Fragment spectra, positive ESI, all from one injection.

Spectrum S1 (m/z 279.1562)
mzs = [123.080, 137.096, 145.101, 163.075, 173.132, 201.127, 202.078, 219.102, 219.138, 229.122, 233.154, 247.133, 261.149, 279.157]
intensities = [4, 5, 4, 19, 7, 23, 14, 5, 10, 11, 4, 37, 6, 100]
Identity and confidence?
Composition C14H24NaO4+; not identified further. This ion alone may not settle the call. Eluted at 8.1 min.

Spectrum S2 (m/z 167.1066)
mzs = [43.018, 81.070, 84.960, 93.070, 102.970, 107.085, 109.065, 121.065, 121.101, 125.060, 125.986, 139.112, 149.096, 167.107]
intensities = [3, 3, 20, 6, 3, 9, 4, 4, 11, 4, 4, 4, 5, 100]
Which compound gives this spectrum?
Mass differences fit H2O to 149.096, CO to 139.112, C2H6O to 121.065, C2H4O2 to 107.085. Composition C10H15O2+; not identified further. Eluted at 7.5 min.

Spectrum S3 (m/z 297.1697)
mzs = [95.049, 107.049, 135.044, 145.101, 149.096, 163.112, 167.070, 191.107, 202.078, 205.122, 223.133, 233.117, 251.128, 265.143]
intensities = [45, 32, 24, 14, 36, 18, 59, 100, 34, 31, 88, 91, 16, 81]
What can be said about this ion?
Mass differences fit CH4O to 265.143, C2H6O to 251.128. Peaks explained: 233.117 C14H17O3+, 223.133 C13H19O3+, 191.107 C12H15O2+. Likely formula C16H24O5 ([M+H]+, ion C16H25O5+). Eluted at 7.9 min.

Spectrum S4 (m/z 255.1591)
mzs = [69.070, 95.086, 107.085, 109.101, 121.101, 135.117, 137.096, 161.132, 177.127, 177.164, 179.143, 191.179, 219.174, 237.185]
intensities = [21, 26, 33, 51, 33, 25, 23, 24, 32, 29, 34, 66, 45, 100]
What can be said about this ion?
Mass differences fit C6H10O4 to 109.101. Fragment formulas: 179.143 C12H19O+, 177.127 C12H17O+, 109.101 C8H13+, 107.085 C8H11+. Likely formula C14H22O4 ([M+H]+, ion C14H23O4+). Eluted at 8.6 min.

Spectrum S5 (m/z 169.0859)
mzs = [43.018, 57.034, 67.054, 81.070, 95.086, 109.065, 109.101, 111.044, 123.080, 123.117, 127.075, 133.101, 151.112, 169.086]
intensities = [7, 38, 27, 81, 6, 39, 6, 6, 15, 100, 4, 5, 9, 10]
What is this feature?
Mass differences fit C2H4O2 to 109.065. Likely formula C9H12O3 ([M+H]+, ion C9H13O3+). Eluted at 8.1 min.

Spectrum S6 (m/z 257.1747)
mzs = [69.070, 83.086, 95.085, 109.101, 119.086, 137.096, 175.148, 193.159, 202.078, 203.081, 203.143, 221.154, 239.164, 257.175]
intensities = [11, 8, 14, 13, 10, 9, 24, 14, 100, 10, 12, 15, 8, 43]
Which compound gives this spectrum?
Mass differences fit 2 H2O to 221.154, 3 H2O to 203.143, CH2O2 + H2O to 193.159. Fragment formulas: 221.154 C14H21O2+, 193.159 C13H21O+, 175.148 C13H19+. Likely formula C14H24O4 ([M+H]+, ion C14H25O4+). Eluted at 9.4 min.

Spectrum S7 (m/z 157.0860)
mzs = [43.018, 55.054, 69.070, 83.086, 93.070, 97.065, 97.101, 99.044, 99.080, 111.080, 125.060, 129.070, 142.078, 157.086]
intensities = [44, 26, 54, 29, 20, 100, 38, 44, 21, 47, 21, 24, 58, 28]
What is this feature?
Mass differences fit CH4O to 125.060, CH2O2 to 111.080, C2H4O2 to 97.065, C2H2O3 to 83.086. Likely formula C8H12O3 ([M+H]+, ion C8H13O3+). Eluted at 9.5 min.

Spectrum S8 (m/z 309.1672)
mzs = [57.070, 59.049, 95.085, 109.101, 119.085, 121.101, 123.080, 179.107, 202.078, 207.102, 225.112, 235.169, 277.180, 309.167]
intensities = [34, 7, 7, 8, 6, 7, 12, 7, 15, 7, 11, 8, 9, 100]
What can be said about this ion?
Likely formula C15H26O5 ([M+Na]+, ion C15H26NaO5+). This ion alone may not settle the call. Eluted at 8.7 min.

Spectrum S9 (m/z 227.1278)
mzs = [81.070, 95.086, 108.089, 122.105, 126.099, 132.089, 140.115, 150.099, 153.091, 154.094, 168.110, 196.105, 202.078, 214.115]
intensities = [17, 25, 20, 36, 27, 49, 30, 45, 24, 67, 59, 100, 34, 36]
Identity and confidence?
Mass differences fit C5H8O4 to 95.086, C6H10O4 to 81.070. Best ion formula, uncertain: C12H19O4+. Some main peaks are unassigned, so the spectrum may be mixed. Eluted at 7.4 min.

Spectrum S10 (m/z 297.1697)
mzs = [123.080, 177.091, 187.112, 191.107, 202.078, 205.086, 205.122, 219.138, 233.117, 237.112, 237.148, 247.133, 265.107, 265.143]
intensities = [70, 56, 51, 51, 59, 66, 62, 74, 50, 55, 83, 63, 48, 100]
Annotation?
Mass differences fit CH4O to 265.143, C2H4O2 to 237.148. Fragments: 265.143 C15H21O4+, 237.148 C14H21O3+, 219.138 C14H19O2+. Likely formula C16H24O5 ([M+H]+, ion C16H25O5+). Eluted at 7.8 min.

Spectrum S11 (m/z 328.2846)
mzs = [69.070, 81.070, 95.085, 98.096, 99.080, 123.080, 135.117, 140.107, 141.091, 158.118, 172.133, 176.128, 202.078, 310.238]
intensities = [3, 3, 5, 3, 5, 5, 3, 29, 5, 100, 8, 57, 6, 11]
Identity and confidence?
Assigned ions: 176.128 C8H18NO3+, 158.118 C8H16NO2+, 140.107 C8H14NO+. Likely formula C19H37NO3 ([M+H]+, ion C19H38NO3+). Eluted at 8.3 min.

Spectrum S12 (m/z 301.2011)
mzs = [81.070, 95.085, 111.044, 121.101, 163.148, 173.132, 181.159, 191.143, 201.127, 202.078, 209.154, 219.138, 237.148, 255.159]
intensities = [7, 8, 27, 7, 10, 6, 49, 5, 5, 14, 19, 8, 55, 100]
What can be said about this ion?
Mass differences fit C2H6O to 255.159. Likely formula C16H28O5 ([M+H]+, ion C16H29O5+). Eluted at 9.5 min.

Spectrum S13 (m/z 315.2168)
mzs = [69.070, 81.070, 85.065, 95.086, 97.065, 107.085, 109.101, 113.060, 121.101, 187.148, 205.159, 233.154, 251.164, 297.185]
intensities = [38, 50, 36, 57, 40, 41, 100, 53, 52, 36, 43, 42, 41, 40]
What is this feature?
Assigned ions: 113.060 C6H9O2+, 109.101 C8H13+, 95.086 C7H11+. Best ion formula, uncertain: C17H31O5+. Eluted at 9.6 min.

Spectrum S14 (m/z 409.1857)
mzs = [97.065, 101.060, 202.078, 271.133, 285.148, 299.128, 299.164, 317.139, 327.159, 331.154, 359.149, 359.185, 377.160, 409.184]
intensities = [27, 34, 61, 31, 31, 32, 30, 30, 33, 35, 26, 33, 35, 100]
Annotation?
Mass differences fit CH4O to 377.160. Likely formula C21H28O8 ([M+H]+, ion C21H29O8+). A better scan would help confirm this. Eluted at 7.5 min.

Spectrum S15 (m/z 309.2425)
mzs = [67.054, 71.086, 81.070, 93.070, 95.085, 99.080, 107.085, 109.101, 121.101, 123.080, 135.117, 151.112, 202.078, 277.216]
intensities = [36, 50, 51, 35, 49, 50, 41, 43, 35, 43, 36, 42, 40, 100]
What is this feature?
Mass differences fit CH4O to 277.216. Tentatively the lipid FA 18:3;O methyl ester (C19H32O3, [M+H]+). Eluted at 9.4 min.

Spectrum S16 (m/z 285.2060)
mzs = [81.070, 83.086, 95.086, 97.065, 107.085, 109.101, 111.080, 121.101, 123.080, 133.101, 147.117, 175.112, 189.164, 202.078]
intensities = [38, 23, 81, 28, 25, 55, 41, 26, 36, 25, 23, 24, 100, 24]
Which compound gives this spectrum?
Assigned ions: 189.164 C14H21+, 109.101 C8H13+, 95.086 C7H11+. Likely formula C16H28O4 ([M+H]+, ion C16H29O4+). Eluted at 8.7 min.

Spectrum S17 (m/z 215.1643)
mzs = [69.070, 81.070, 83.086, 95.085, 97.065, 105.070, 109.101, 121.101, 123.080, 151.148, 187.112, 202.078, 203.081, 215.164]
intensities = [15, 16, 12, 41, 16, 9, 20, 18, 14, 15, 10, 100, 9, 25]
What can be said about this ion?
Mass differences fit CH2O2 + H2O to 151.148. Likely formula C12H22O3 ([M+H]+, ion C12H23O3+). Eluted at 9.3 min.

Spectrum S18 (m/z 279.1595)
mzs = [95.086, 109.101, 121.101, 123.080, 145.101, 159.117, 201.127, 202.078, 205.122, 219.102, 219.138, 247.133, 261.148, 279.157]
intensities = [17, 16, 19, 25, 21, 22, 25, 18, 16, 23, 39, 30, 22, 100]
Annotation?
Mass differences fit H2O to 261.148, CH4O to 247.133, C2H4O2 to 219.138. Best ion formula, uncertain: C16H23O4+. A better scan would help confirm this. Eluted at 8.1 min.

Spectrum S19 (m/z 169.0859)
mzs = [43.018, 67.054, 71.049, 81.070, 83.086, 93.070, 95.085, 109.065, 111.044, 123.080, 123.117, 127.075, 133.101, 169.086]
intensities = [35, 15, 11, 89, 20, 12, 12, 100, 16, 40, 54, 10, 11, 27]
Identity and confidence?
Mass differences fit C2H2O to 127.075, C2H4O2 to 109.065, C2H2O3 to 95.085, C3H2O3 to 83.086. Fragment formulas: 109.065 C7H9O+, 81.070 C6H9+, 43.018 C2H3O+. Likely formula C9H12O3 ([M+H]+, ion C9H13O3+). Eluted at 8.0 min.

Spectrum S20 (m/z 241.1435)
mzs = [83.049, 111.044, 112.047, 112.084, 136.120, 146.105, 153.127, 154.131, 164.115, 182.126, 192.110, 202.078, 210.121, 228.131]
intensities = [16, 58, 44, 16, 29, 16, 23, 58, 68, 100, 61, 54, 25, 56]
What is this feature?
Composition C13H21O4+; not identified further. A better scan would help confirm this. Some main peaks are unassigned, so the spectrum may be mixed. Eluted at 8.5 min.

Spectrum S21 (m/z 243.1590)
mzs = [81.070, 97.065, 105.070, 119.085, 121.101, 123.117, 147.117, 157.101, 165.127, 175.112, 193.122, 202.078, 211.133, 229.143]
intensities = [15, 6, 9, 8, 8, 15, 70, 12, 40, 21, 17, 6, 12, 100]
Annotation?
Mass differences fit CH4O to 211.133. Assigned ions: 229.143 C12H21O4+, 147.117 C11H15+. Tentatively the lipid FA 12:2;O2 methyl ester (C13H22O4, [M+H]+). Eluted at 8.3 min.

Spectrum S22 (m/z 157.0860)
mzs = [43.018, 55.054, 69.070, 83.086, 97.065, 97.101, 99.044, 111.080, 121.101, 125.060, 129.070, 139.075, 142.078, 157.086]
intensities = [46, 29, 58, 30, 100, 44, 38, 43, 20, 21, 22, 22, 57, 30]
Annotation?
Mass differences fit H2O to 139.075, CH2O2 to 111.080, C2H4O2 to 97.065, C2H2O3 to 83.086. Likely formula C8H12O3 ([M+H]+, ion C8H13O3+). Eluted at 9.6 min.

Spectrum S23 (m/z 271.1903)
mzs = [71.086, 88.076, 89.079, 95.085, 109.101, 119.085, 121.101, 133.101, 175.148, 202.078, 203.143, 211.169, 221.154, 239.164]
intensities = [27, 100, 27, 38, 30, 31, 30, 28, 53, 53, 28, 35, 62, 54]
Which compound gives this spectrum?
Mass differences fit CH4O to 239.164, C2H4O2 to 211.169. Likely formula C15H26O4 ([M+H]+, ion C15H27O4+). Eluted at 8.7 min.

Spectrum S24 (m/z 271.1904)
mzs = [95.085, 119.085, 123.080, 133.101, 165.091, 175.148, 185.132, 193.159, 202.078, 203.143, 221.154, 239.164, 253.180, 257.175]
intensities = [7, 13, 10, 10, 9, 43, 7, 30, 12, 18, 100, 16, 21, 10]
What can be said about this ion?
Mass differences fit H2O to 253.180, CH4O to 239.164. Tentatively the lipid FA 14:2;O2 methyl ester (C15H26O4, [M+H]+). Eluted at 9.2 min.

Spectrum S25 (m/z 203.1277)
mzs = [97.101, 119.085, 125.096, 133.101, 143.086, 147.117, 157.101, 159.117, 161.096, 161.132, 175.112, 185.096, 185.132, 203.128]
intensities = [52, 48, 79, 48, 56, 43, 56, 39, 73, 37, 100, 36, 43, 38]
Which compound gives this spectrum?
Fragments: 125.096 C8H13O+, 119.085 C9H11+, 97.101 C7H13+. Likely formula C10H18O4 ([M+H]+, ion C10H19O4+). Eluted at 8.7 min.

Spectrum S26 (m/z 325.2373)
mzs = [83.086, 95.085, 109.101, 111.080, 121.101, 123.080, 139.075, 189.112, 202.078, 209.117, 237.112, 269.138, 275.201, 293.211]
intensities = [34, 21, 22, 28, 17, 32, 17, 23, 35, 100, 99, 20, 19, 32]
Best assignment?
Mass differences fit CH4O to 293.211. Peaks explained: 209.117 C12H17O3+, 83.086 C6H11+. Likely formula C19H32O4 ([M+H]+, ion C19H33O4+). Eluted at 9.6 min.

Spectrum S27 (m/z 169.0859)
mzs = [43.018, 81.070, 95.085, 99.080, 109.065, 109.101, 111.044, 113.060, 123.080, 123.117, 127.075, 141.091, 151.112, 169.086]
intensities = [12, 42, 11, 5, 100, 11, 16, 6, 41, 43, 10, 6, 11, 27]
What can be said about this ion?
Mass differences fit C2H2O to 127.075, C2H4O2 to 109.065, C2H2O3 to 95.085. Likely formula C9H12O3 ([M+H]+, ion C9H13O3+). Eluted at 7.8 min.

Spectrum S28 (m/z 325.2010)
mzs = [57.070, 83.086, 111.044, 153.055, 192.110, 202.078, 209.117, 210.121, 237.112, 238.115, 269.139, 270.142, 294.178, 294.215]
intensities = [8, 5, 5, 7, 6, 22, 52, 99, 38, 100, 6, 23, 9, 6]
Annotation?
Best ion formula, uncertain: C18H29O5+. A better scan would help confirm this. Some main peaks are unassigned, so the spectrum may be mixed. Eluted at 9.6 min.

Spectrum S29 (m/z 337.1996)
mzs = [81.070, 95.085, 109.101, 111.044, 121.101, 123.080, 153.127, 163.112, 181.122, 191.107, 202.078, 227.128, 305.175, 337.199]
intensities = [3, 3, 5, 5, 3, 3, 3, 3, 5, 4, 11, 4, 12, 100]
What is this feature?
By mass alone: 163.112 C11H15O+, 153.127 C10H17O+, 111.044 C6H7O2+, 109.101 C8H13+, 95.085 C7H11+, 81.070 C6H9+. Eluted at 9.5 min.

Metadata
Instrument: Orbitrap Exploris 120
Preparation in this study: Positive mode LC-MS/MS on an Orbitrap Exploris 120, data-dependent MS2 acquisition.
Sample: material: algal extract mixed with marine dissolved organic matter; method: positive mode, MS2, Orbitrap Exploris 120
Title: DOM Interlab LCMS Study - Lab 19
